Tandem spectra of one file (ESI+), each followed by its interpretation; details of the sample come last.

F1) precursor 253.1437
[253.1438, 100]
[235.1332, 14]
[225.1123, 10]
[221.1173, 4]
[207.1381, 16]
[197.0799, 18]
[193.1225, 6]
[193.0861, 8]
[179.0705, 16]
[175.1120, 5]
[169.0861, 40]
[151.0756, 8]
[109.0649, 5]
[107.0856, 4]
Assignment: Ion C14H21O4+, likely [M+H]+ of C14H20O4; structure open. Observed at 8.0 min.
Peak assignments: 253.1438: C14H21O4+ precursor | 235.1332: C14H19O3+ (H2O lost) | 225.1123: C12H17O4+ (C2H4 lost) | 221.1173: C13H17O3+ (CH4O lost) | 207.1381: C13H19O2+ (CH2O2 lost) | 193.1225: C12H17O2+ (C2H4O2 lost) | 193.0861: C11H13O3+ (C3H8O lost) | 179.0705: C10H11O3+ (C4H10O lost) | 175.1120: C12H15O+ (C2H6O3 lost) | 169.0861: C9H13O3+ (C5H8O lost) | 151.0756: C9H11O2+ | 109.0649: C7H9O+ | 107.0856: C8H11+

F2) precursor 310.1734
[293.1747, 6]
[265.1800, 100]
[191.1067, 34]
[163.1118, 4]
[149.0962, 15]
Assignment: Tentative composition C17H25O5+. What was isolated is the M+1 isotope of that ion. Observed at 9.4 min.

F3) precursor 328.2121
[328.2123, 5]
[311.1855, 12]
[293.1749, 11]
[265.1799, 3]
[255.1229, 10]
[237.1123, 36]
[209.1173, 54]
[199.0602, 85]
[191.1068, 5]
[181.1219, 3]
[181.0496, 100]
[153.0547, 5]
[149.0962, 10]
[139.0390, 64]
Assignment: Ion C17H30NO5+, likely [M+NH4]+ of C17H26O5; structure open. Observed at 9.1 min.
Peak assignments: 328.2123: C17H30NO5+ precursor | 311.1855: C17H27O5+ (NH3 lost) | 293.1749: C17H25O4+ (H2O + NH3 lost) | 255.1229: C13H19O5+ (C4H11N lost) | 209.1173: C12H17O3+ | 199.0602: C9H11O5+ | 153.0547: C8H9O3+ | 149.0962: C10H13O+ | 139.0390: C7H7O3+

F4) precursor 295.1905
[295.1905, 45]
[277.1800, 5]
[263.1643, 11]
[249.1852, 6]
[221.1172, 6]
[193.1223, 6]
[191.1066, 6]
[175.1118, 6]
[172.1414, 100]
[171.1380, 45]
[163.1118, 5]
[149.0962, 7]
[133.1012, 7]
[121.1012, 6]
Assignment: Ion formula C17H27O4+; adduct and structure open. Observed at 8.9 min.

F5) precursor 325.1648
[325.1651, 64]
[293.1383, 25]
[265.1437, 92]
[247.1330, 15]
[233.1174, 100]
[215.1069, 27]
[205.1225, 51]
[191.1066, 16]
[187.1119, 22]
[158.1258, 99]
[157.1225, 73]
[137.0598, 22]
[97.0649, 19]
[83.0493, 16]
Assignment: Ion C17H25O6+, likely [M+H]+ of C17H24O6; structure open. Observed at 7.9 min.
Peak assignments: 325.1651: C17H25O6+ precursor | 293.1383: C16H21O5+ (CH4O lost) | 265.1437: C15H21O4+ (C2H4O2 lost) | 247.1330: C15H19O3+ (C2H6O3 lost) | 233.1174: C14H17O3+ (C3H8O3 lost) | 215.1069: C14H15O2+ | 205.1225: C13H17O2+ | 191.1066: C12H15O2+ | 187.1119: C13H15O+ | 157.1225: C9H17O2+ | 137.0598: C8H9O2+ | 97.0649: C6H9O+ | 83.0493: C5H7O+

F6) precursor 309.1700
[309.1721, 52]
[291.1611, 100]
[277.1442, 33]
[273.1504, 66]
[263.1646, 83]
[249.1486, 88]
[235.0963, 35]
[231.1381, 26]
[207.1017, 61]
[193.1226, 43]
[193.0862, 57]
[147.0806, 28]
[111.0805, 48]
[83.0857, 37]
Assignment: Losses from the precursor: CH4O to 277.1442, CH2O2 to 263.1646, C2H4O2 to 249.1486. Low-mass fragments fit 111.0805 C7H11O+, 83.0857 C6H11+. Observed at 9.3 min.

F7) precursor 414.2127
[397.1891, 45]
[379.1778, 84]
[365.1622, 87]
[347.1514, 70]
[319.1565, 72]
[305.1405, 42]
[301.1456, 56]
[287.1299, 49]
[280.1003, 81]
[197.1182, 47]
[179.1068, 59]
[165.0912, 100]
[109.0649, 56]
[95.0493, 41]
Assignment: Ion formula C20H32NO8+; adduct and structure open. A better scan would help confirm this. Observed at 7.6 min.

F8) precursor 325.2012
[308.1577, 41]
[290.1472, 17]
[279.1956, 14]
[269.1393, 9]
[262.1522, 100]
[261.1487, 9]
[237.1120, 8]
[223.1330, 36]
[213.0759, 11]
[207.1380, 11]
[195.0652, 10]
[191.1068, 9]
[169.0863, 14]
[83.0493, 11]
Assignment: Ion formula C18H29O5+; adduct and structure open. A better scan would help confirm this. Much of the strong signal is not assigned to this ion. Observed at 9.3 min.

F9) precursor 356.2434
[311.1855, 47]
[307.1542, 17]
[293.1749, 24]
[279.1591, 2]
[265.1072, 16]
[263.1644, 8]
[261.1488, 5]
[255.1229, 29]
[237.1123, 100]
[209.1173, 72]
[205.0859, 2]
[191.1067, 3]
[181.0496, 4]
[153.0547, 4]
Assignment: Ion C19H34NO5+, likely [M+NH4]+ of C19H30O5; structure open. Observed at 9.1 min.
Peak assignments: 311.1855: C17H27O5+ (C2H7N lost) | 293.1749: C17H25O4+ (C2H9NO lost) | 263.1644: C16H23O3+ (C3H11NO2 lost) | 261.1488: C16H21O3+ (C3H13NO2 lost) | 255.1229: C13H19O5+ | 209.1173: C12H17O3+

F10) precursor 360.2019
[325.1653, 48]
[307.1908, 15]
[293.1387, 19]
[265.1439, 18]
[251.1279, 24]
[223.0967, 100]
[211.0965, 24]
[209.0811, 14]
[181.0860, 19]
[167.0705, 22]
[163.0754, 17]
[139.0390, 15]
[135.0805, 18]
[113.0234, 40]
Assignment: Ion C17H30NO7+, likely [M+NH4]+ of C17H26O7; structure open. Observed at 8.8 min.
Peak assignments: 325.1653: C17H25O6+ (H2O + NH3 lost) | 293.1387: C16H21O5+ (CH9NO2 lost) | 265.1439: C15H21O4+ (C2H9NO3 lost) | 251.1279: C14H19O4+ | 211.0965: C11H15O4+ | 181.0860: C10H13O3+ | 167.0705: C9H11O3+ | 163.0754: C10H11O2+ | 139.0390: C7H7O3+ | 135.0805: C9H11O+ | 113.0234: C5H5O3+

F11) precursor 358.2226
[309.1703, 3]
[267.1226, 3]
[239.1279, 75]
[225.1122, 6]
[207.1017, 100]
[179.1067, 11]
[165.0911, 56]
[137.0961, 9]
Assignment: Ion C18H32NO6+, likely [M+NH4]+ of C18H28O6; structure open. Observed at 9.5 min.
Peak assignments: 239.1279: C13H19O4+ | 225.1122: C12H17O4+ | 179.1067: C11H15O2+ | 165.0911: C10H13O2+ | 137.0961: C9H13O+

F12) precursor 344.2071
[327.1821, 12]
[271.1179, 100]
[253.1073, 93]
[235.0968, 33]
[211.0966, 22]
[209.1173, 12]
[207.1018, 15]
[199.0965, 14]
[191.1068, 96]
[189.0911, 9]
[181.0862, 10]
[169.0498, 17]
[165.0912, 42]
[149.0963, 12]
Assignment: Ion C17H30NO6+, likely [M+NH4]+ of C17H26O6; structure open. Much of the strong signal is not assigned to this ion. Observed at 9.1 min.

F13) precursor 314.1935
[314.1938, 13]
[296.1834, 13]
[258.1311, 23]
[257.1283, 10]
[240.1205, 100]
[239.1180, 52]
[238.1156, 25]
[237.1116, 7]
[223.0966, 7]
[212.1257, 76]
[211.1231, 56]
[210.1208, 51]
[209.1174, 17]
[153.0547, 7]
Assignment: Losses from the precursor: H2O to 296.1834, C4H8 to 258.1311. Observed at 9.2 min.

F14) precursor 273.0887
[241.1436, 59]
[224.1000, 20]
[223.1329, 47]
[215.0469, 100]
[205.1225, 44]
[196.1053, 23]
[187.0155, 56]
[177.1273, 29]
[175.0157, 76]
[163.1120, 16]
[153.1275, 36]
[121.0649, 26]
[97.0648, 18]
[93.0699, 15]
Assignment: Tentative composition C12H18O5P+. A better scan would help confirm this. Observed at 7.5 min.
Peak assignments: 215.0469: C9H12O4P+ (C3H6O lost) | 187.0155: C7H8O4P+ (C5H10O lost) | 177.1273: C12H17O+ (HO4P lost) | 175.0157: C6H8O4P+ (C6H10O lost) | 163.1120: C11H15O+ | 153.1275: C10H17O+ | 121.0649: C8H9O+ | 97.0648: C6H9O+ | 93.0699: C7H9+

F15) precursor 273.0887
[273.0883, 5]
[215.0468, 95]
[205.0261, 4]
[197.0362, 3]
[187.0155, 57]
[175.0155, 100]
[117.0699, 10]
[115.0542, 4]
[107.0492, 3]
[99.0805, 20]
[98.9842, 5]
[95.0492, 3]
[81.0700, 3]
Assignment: Tentative composition C12H18O5P+. Observed at 7.4 min.
Peak assignments: 273.0883: C12H18O5P+ precursor | 215.0468: C9H12O4P+ (C3H6O lost) | 205.0261: C7H10O5P+ (C5H8 lost) | 187.0155: C7H8O4P+ (C5H10O lost) | 175.0155: C6H8O4P+ (C6H10O lost) | 117.0699: C9H9+ | 115.0542: C9H7+ | 99.0805: C6H11O+ | 98.9842: H4O4P+

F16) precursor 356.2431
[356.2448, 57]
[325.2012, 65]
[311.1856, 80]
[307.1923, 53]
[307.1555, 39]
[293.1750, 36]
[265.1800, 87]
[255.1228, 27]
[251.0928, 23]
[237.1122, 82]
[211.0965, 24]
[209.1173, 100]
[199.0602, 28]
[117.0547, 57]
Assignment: Tentative composition C19H34NO5+. Observed at 9.7 min.
Peak assignments: 356.2448: C19H34NO5+ precursor | 325.2012: C18H29O5+ (CH5N lost) | 311.1856: C17H27O5+ (C2H7N lost) | 293.1750: C17H25O4+ (C2H9NO lost) | 265.1800: C16H25O3+ (C3H9NO2 lost) | 255.1228: C13H19O5+ | 211.0965: C11H15O4+ | 209.1173: C12H17O3+ | 199.0602: C9H11O5+ | 117.0547: C5H9O3+

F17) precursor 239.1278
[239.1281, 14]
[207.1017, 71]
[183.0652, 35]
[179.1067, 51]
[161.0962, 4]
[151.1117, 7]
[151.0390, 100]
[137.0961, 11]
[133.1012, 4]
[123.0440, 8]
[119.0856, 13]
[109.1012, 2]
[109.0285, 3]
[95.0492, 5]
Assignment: Ion C13H19O4+, likely [M+H]+ of C13H18O4; structure open. Observed at 9.0 min.
Peak assignments: 239.1281: C13H19O4+ precursor | 207.1017: C12H15O3+ (CH4O lost) | 183.0652: C9H11O4+ (C4H8 lost) | 179.1067: C11H15O2+ (C2H4O2 lost) | 151.1117: C10H15O+ (C3H4O3 lost) | 151.0390: C8H7O3+ (C5H12O lost) | 137.0961: C9H13O+ | 133.1012: C10H13+ | 123.0440: C7H7O2+ | 119.0856: C9H11+ | 95.0492: C6H7O+

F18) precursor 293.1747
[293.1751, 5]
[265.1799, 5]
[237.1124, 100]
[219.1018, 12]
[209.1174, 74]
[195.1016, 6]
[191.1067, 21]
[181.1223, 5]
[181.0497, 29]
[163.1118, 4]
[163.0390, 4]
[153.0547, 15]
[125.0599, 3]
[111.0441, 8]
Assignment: Ion C17H25O4+, likely [M+H]+ of C17H24O4; structure open. Observed at 9.1 min.
Peak assignments: 293.1751: C17H25O4+ precursor | 265.1799: C16H25O3+ (CO lost) | 237.1124: C13H17O4+ (C4H8 lost) | 219.1018: C13H15O3+ (C4H10O lost) | 209.1174: C12H17O3+ (C5H8O lost) | 195.1016: C11H15O3+ (C6H10O lost) | 191.1067: C12H15O2+ | 181.1223: C11H17O2+ | 181.0497: C9H9O4+ | 163.0390: C9H7O3+ | 153.0547: C8H9O3+ | 111.0441: C6H7O2+

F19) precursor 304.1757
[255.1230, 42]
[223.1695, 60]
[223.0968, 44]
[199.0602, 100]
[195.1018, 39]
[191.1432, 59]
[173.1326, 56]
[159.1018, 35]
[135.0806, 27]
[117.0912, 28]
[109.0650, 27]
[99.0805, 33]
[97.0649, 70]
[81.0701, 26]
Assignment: Ion C14H26NO6+, likely [M+NH4]+ of C14H22O6; structure open. A better scan would help confirm this. Observed at 8.1 min.
Peak assignments: 255.1230: C13H19O5+ (CH7NO lost) | 223.0968: C12H15O4+ (C2H11NO2 lost) | 195.1018: C11H15O3+ | 191.1432: C13H19O+ | 173.1326: C13H17+ | 159.1018: C8H15O3+ | 135.0806: C9H11O+ | 117.0912: C6H13O2+ | 109.0650: C7H9O+ | 99.0805: C6H11O+ | 97.0649: C6H9O+ | 81.0701: C6H9+

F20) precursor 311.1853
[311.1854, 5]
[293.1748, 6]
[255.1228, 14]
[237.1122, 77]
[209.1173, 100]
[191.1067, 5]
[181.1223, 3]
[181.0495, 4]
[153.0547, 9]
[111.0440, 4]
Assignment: Tentative composition C17H27O5+. Observed at 9.1 min.
Peak assignments: 311.1854: C17H27O5+ precursor | 293.1748: C17H25O4+ (H2O lost) | 255.1228: C13H19O5+ (C4H8 lost) | 237.1122: C13H17O4+ (C4H10O lost) | 209.1173: C12H17O3+ | 191.1067: C12H15O2+ | 181.0495: C9H9O4+ | 153.0547: C8H9O3+ | 111.0440: C6H7O2+

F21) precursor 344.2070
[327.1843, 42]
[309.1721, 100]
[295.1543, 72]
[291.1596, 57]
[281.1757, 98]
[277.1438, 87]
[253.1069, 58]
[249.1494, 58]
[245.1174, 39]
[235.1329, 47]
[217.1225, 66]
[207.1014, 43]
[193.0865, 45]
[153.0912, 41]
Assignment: Ion C17H30NO6+, likely [M+NH4]+ of C17H26O6; structure open. A better scan would help confirm this. Observed at 8.5 min.
Peak assignments: 295.1543: C16H23O5+ (CH7NO lost) | 291.1596: C17H23O4+ (2 H2O + NH3 lost) | 281.1757: C16H25O4+ (CH5NO2 lost) | 277.1438: C16H21O4+ (CH9NO2 lost) | 249.1494: C15H21O3+ (C2H9NO3 lost) | 245.1174: C15H17O3+ (C2H13NO3 lost) | 235.1329: C14H19O3+ | 217.1225: C14H17O2+ | 153.0912: C9H13O2+

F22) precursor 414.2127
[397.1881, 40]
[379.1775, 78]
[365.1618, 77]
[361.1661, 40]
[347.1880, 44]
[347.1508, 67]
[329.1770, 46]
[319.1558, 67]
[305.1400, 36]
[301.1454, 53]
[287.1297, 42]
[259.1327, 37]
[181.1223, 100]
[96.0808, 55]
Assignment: Ion formula C20H32NO8+; adduct and structure open. A better scan would help confirm this. Observed at 7.5 min.

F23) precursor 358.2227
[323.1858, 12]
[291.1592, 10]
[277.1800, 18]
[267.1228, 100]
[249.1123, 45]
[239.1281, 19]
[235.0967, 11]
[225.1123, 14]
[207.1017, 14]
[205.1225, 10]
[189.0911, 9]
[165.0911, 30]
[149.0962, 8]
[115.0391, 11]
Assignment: Ion C18H32NO6+, likely [M+NH4]+ of C18H28O6; structure open. Much of the strong signal is not assigned to this ion. Observed at 9.1 min.

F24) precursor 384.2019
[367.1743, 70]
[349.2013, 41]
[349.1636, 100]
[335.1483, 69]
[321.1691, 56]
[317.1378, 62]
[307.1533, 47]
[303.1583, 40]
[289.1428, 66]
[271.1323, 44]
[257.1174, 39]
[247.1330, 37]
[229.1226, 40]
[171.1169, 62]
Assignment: Ion C19H30NO7+, likely [M+NH4]+ of C19H26O7; structure open. Observed at 7.6 min.
Peak assignments: 335.1483: C18H23O6+ (CH7NO lost) | 321.1691: C18H25O5+ (CH5NO2 lost) | 317.1378: C18H21O5+ (CH9NO2 lost) | 307.1533: C17H23O5+ (C2H7NO2 lost) | 303.1583: C18H23O4+ (CH7NO3 lost) | 289.1428: C17H21O4+ (C2H9NO3 lost) | 271.1323: C17H19O3+ | 257.1174: C16H17O3+ | 247.1330: C15H19O3+ | 171.1169: C13H15+

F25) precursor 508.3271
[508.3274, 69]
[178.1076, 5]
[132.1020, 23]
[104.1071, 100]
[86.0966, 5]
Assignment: [M+H]+ of C28H45NO7; probably CCC=CCC=CCC=CCC=CCC=CCC(=O)OCC(O)COC(OCC[N+](C)(C)C)C(=O)[O-] or a near isomer. Observed at 9.1 min.
Possible structures for C28H45NO7 [M+H]+ (probability): CCC=CCC=CCC=CCC=CCC=CCC(=O)OCC(O)COC(OCC[N+](C)(C)C)C(=O)[O-] 71% | not listed 29%
Peak assignments: 508.3274: C28H46NO7+ precursor | 178.1076: C7H16NO4+ | 132.1020: C6H14NO2+ | 104.1071: C5H14NO+ | 86.0966: C5H12N+

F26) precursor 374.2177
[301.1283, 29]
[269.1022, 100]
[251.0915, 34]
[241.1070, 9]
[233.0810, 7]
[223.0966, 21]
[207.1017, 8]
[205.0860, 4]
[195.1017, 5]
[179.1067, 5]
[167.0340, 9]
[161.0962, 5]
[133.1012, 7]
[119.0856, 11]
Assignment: Ion C18H32NO7+, likely [M+NH4]+ of C18H28O7; structure open. Much of the strong signal is not assigned to this ion. Observed at 9.3 min.

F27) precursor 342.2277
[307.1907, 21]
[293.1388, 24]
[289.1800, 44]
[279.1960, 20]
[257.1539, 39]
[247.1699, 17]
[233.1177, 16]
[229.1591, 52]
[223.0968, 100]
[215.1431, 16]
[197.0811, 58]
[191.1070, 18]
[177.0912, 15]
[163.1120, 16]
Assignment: Ion C18H32NO5+, likely [M+NH4]+ of C18H28O5; structure open. Observed at 8.9 min.
Peak assignments: 307.1907: C18H27O4+ (H2O + NH3 lost) | 289.1800: C18H25O3+ (2 H2O + NH3 lost) | 279.1960: C17H27O3+ (CH5NO2 lost) | 257.1539: C17H21O2+ (CH11NO3 lost) | 247.1699: C16H23O2+ (C2H9NO3 lost) | 229.1591: C16H21O+ | 215.1431: C15H19O+ | 197.0811: C10H13O4+ | 177.0912: C11H13O2+ | 163.1120: C11H15O+

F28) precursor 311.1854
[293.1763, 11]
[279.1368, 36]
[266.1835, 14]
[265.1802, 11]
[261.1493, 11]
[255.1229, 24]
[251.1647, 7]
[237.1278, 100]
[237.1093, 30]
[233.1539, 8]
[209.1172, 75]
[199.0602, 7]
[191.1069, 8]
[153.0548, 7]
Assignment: Ion C17H27O5+, likely [M+H]+ of C17H26O5; structure open. Observed at 9.5 min.

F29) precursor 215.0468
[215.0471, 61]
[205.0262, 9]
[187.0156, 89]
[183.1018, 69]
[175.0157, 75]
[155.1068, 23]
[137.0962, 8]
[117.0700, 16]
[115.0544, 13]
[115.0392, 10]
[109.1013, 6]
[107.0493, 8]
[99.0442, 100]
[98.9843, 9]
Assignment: Ion formula C9H12O4P+; adduct and structure open. A better scan would help confirm this. Observed at 7.5 min.

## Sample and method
Source given for the study: Ocean Environmental Samples
Acquired on: Q Exactive
Run details: method: Q Exactive LC-MS
Data set: 220420 PlumesBlooms EnvMetabOrbi
Keywords: Ocean
